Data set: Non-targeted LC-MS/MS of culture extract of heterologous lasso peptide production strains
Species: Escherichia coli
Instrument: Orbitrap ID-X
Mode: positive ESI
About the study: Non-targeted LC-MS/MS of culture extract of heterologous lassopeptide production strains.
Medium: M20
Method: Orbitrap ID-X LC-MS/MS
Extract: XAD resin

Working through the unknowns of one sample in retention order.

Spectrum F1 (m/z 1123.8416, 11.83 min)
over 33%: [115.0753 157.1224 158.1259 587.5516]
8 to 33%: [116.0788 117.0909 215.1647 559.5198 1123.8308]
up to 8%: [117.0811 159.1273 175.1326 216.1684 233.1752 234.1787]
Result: Small ions: 157.1224 C9H17O2+, 117.0909 C6H13O2+, 115.0753 C6H11O2+. No formula scored well. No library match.

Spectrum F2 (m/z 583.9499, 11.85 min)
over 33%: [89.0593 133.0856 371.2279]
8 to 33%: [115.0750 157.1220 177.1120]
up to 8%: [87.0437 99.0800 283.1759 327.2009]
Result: Small ions: 157.1220 C9H17O2+, 89.0593 C4H9O2+, 87.0437 C4H7O2+. No formula scored well. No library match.

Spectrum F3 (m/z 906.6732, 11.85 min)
over 33%: [117.0912 [C6H13O2+] 175.1333 [C9H19O3+] 233.1755 [C12H25O4+]]
8 to 33%: [115.0756 [C6H11O2+] 291.2177 [C15H31O5+] 906.6697 [C45H96NO16+ (precursor)]]
up to 8%: [97.0650 [C6H9O+] 99.0806 [C6H11O+] 101.0963 [C6H13O+] 349.2599 [C18H37O6+]]
Result: [M+NH4]+ of C45H92O16; a weak lead is CC(O)COC(C)COC(C)COC(C)COC(C)COC(C)COC(C)COC(C)COC(C)COC(C)COC(C)COC(C)COC(C)COC(C)COC(C)CO or something close to it. Likely class: Organooxygen compounds. Confidence 0.52.
Chance of each structure for C45H92O16 [M+NH4]+: 0.45 CC(O)COC(C)COC(C)COC(C)COC(C)COC(C)COC(C)COC(C)COC(C)COC(C)COC(C)COC(C)COC(C)COC(C)COC(C)CO | 0.55 none of these
